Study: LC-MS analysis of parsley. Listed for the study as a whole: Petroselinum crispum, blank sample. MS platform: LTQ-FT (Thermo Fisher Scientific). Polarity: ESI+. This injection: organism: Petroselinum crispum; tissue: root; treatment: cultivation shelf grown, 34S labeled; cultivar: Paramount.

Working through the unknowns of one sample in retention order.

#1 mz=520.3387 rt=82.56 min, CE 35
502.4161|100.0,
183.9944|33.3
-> Tentative composition C26H51NO7P+. This scan alone may not settle the call. Much of the strong signal is not assigned to this ion.

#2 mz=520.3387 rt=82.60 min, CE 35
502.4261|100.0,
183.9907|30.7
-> Tentative composition C26H51NO7P+. This scan alone may not settle the call. Much of the strong signal is not assigned to this ion.

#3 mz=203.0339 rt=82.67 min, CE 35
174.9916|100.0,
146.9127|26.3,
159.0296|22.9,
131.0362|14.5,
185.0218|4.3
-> The ion is C11H7O4+. This scan alone may not settle the call. Much of the strong signal is not assigned to this ion.
